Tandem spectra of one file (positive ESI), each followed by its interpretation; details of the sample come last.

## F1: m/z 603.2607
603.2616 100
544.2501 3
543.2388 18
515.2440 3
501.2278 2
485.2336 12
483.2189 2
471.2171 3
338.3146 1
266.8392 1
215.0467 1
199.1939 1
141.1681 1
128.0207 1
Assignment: Best ion formula, uncertain: C36H35N4O5+. Estimated probability 0.64. tR 11.7 min.
Fragment ions: 483.2189: C32H27N4O+; 501.2278: C32H29N4O2+; 515.2440: C33H31N4O2+ loss of C3H4O3; 543.2388: C34H31N4O3+ loss of C2H4O2; 603.2616: C36H35N4O5+ (precursor)

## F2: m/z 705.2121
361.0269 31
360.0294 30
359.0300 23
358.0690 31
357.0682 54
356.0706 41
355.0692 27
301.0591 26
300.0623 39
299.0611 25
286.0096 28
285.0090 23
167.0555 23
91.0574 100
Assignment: No confident formula. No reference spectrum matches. tR 12.0 min.

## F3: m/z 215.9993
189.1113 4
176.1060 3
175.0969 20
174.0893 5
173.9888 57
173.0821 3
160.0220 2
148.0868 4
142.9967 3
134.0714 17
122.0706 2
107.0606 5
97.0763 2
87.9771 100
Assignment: Precursor loses C2H2O to 173.9888. No confident formula. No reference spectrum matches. tR 12.7 min.

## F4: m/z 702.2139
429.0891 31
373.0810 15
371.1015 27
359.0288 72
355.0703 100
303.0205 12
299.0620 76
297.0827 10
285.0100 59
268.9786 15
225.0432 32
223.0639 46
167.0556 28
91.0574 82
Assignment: Likely siloxane background ion. Estimated probability 0.95. tR 12.0 min.

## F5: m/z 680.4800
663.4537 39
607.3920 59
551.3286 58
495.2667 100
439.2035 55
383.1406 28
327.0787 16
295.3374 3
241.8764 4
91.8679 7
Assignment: Likely Tris(2,4-di-tert-butylphenyl)phosphate, CC(C)(C)c1ccc(OP(=O)(Oc2ccc(C(C)(C)C)cc2C(C)(C)C)Oc2ccc(C(C)(C)C)cc2C(C)(C)C)c(C(C)(C)C)c1 (C42H63O4P, [M+NH4]+). Likely class: Organic phosphoric acids and derivatives. Estimated probability 0.84. tR 13.1 min.
Fragment ions: 327.0787: C18H16O4P+; 383.1406: C22H24O4P+; 439.2035: C26H32O4P+; 495.2667: C30H40O4P+; 551.3286: C34H48O4P+; 607.3920: C38H56O4P+ loss of C4H11N; 663.4537: C42H64O4P+ loss of NH3
Chance of each structure for C42H63O4P [M+NH4]+: Tris(2,4-di-tert-butylphenyl)phosphate, CC(C)(C)c1ccc(OP(=O)(Oc2ccc(C(C)(C)C)cc2C(C)(C)C)Oc2ccc(C(C)(C)C)cc2C(C)(C)C)c(C(C)(C)C)c1 0.84; other 0.16

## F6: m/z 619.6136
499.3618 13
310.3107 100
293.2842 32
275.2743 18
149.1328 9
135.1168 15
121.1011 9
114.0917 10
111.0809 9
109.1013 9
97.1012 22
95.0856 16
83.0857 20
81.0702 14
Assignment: Best ion formula, uncertain: C40H79N2O2+. Likely class: Fatty Acyls. Estimated probability 0.80. tR 11.8 min.
Fragment ions: 81.0702: C6H9+; 83.0857: C6H11+; 95.0856: C7H11+; 97.1012: C7H13+; 109.1013: C8H13+; 111.0809: C7H11O+; 114.0917: C6H12NO+; 121.1011: C9H13+; 135.1168: C10H15+; 149.1328: C11H17+; 275.2743: C20H35+; 293.2842: C20H37O+; 310.3107: C20H40NO+

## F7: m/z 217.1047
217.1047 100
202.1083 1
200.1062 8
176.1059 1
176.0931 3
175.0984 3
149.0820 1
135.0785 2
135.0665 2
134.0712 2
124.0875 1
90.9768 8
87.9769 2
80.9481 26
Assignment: By mass alone: 135.0665 C6H7N4+, 134.0712 C7H8N3+. No confident formula. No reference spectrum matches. tR 12.9 min.

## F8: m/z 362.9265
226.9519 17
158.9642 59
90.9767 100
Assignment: Probably not a sample metabolite as such: salt cluster ion, C5H5O10Na6+. Estimated probability 0.94. tR 12.4 min.

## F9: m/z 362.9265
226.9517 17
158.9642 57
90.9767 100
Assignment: Probably not a sample metabolite as such: salt cluster ion, C5H5O10Na6+. Estimated probability 0.94. tR 12.9 min.

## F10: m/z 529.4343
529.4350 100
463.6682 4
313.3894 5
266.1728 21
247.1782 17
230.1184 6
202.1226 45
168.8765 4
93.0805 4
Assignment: Likely formula C31H58N2O3 ([M+Na]+, ion C31H58N2NaO3+). Another ion of the same compound would help confirm this. Estimated probability 0.75. tR 12.1 min.
Fragment ions: 202.1226: C13H16NO+; 247.1782: C13H24N2NaO+; 266.1728: C13H25NNaO3+; 529.4350: C31H58N2NaO3+ (precursor)

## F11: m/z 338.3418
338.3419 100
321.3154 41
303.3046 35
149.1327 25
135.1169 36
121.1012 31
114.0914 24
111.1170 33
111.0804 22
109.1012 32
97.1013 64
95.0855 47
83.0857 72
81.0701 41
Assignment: Likely formula C22H43NO ([M+H]+, ion C22H44NO+). Likely class: Fatty Acyls. Estimated probability 0.98. tR 12.5 min.
Fragment ions: 81.0701: C6H9+; 83.0857: C6H11+; 95.0855: C7H11+; 97.1013: C7H13+; 109.1012: C8H13+; 111.0804: C7H11O+; 111.1170: C8H15+; 114.0914: C6H12NO+; 121.1012: C9H13+; 135.1169: C10H15+; 149.1327: C11H17+; 303.3046: C22H39+ loss of H2O + NH3; 321.3154: C22H41O+ loss of NH3; 338.3419: C22H44NO+ (precursor)

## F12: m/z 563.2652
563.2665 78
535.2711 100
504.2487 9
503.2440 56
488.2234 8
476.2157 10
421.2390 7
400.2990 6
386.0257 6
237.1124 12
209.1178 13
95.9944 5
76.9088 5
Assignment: Best ion formula, uncertain: C34H35N4O4+. Likely class: Tetrapyrroles and derivatives. Estimated probability 0.82. tR 12.1 min.
Fragment ions: 209.1178: C12H17O3+; 237.1124: C13H17O4+; 488.2234: C33H30NO3+ loss of CH5N3O; 503.2440: C32H31N4O2+ loss of C2H4O2; 535.2711: C33H35N4O3+ loss of CO; 563.2665: C34H35N4O4+ (precursor)
Chance of each structure for C34H34N4O4 [M+H]+: C=CC1=C(C)c2cc3[nH]c(cc4nc(cc5[nH]c(cc1n2)c(C)c5CCC(=O)O)C(CCOC=O)=C4C)c(C)c3C=C 0.20; other 0.80

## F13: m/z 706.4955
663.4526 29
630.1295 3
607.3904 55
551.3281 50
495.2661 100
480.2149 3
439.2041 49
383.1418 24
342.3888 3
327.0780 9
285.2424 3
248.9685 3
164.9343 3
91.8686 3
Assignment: Ranked ion formulas (unconfirmed): C44H69NO4P+ (78% of fragment height). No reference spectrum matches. tR 13.0 min.

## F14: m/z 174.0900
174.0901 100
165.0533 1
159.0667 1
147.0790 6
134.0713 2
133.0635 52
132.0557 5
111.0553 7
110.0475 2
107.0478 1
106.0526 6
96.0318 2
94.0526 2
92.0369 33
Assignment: Precursor loses HCN to 147.0790. By mass alone: 132.0557 C7H6N3+. No confident formula. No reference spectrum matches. tR 12.6 min.

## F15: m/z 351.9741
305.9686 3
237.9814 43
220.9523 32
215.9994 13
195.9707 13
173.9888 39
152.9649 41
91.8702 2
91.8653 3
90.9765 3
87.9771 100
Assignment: Likely inorganic or metal-containing ion. Estimated probability 0.80. tR 12.9 min.

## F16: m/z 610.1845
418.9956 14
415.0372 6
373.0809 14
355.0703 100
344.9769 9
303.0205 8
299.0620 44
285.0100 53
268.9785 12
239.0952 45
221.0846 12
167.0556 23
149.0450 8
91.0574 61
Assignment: Likely siloxane background ion. Estimated probability 0.95. tR 12.0 min.

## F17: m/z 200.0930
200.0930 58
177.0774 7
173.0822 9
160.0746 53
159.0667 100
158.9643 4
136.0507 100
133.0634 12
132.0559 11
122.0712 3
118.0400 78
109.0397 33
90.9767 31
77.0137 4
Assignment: The ion is C10H10N5+. Estimated probability 0.93. tR 12.9 min.
Fragment ions: 118.0400: C6H4N3+ loss of C4H6N2; 132.0559: C7H6N3+ loss of C3H4N2; 133.0634: C7H7N3+•; 159.0667: C8H7N4+ loss of C2H3N; 160.0746: C8H8N4+•; 173.0822: C9H9N4+ loss of HCN; 200.0930: C10H10N5+ (precursor)

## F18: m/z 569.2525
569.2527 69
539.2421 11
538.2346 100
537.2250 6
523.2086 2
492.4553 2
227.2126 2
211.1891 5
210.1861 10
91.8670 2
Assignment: Precursor loses CH2O to 539.2421. No confident formula. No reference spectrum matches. tR 12.0 min.

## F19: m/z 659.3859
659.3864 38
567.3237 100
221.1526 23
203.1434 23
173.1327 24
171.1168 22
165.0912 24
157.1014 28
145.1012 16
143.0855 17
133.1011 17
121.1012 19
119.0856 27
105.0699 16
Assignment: By mass alone: 173.1327 C13H17+, 171.1168 C13H15+, 165.0912 C10H13O2+, 157.1014 C12H13+, 145.1012 C11H13+, 143.0855 C11H11+, 133.1011 C10H13+, 121.1012 C9H13+, 119.0856 C9H11+, 105.0699 C8H9+. Ranked ion formulas (unconfirmed): C31H55N4O11+ (100% of fragment height). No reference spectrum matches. tR 12.5 min.

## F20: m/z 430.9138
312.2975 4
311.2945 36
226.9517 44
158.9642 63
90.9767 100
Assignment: Probably not a sample metabolite as such: salt cluster ion, C6H6O12Na7+. Estimated probability 0.84. tR 13.1 min.

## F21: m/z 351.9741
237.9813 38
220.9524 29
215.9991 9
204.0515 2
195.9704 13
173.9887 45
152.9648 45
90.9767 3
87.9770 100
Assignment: Likely inorganic or metal-containing ion. Estimated probability 0.80. tR 12.5 min.

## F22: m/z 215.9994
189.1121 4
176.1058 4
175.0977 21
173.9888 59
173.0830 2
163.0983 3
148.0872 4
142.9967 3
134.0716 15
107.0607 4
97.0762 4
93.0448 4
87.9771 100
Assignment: Precursor loses C2H2O to 173.9888. No confident formula. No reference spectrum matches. tR 12.1 min.

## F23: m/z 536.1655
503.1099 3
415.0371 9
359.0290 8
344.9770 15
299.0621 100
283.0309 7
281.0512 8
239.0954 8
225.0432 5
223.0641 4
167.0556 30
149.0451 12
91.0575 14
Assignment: Likely siloxane background ion. Estimated probability 0.95. tR 12.0 min.

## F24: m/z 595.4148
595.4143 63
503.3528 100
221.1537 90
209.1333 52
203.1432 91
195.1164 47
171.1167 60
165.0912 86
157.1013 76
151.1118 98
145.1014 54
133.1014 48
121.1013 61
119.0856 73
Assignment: Ranked ion formulas (unconfirmed): C41H55O3+ (92% of fragment height). If right, neutral C41H54O3, [M+H]+. If C41H55O3+: fragment formulas: 503.3528 C34H47O3+, 221.1537 C14H21O2+, 209.1333 C16H17+, 203.1432 C14H19O+, 195.1164 C15H15+, 171.1167 C13H15+, 165.0912 C10H13O2+, 157.1013 C12H13+, 151.1118 C10H15O+, 145.1014 C11H13+, 133.1014 C10H13+, 121.1013 C9H13+, 119.0856 C9H11+. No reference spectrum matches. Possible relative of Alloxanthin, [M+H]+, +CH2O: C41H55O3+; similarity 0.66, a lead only. tR 12.8 min.

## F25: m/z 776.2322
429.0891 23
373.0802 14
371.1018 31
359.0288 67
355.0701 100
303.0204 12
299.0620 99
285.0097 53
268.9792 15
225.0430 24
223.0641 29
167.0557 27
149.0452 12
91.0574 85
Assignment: Likely siloxane background ion. Estimated probability 0.95. tR 12.6 min.

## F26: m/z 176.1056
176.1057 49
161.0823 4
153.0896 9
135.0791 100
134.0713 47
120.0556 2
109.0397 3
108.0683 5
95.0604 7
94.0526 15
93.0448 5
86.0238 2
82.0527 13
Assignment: By mass alone: 134.0713 C7H8N3+. No confident formula. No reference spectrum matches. tR 12.7 min.

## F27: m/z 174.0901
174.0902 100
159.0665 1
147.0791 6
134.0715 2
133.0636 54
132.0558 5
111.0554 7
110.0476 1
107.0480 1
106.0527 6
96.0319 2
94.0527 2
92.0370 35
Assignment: Precursor loses HCN to 147.0791. By mass alone: 132.0558 C7H6N3+. No confident formula. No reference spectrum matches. tR 12.0 min.

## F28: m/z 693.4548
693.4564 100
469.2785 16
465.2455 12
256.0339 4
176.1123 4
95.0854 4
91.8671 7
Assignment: Best ion formula, uncertain: C34H70KO11+. Another ion of the same compound would help confirm this. tR 12.1 min.

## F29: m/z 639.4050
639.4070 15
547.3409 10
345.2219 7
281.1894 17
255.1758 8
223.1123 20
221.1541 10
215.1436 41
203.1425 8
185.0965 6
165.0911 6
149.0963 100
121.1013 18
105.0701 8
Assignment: Best ion formula, uncertain: C42H55O5+. Estimated probability 0.58. tR 12.2 min.
Fragment ions: 105.0701: C8H9+; 121.1013: C9H13+; 149.0963: C10H13O+; 165.0911: C10H13O2+; 185.0965: C13H13O+; 203.1425: C14H19O+; 215.1436: C15H19O+; 221.1541: C14H21O2+; 223.1123: C16H15O+; 281.1894: C20H25O+; 345.2219: C25H29O+; 547.3409: C35H47O5+ loss of C7H8; 639.4070: C42H55O5+ (precursor)

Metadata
Source given for the study: environmental samples
Instrument: Q Exactive
Extract: solid phase extraction (PPL), methanol
Method: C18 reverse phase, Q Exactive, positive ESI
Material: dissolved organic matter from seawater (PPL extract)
Data set: Lab ETNP 2017 and 2018
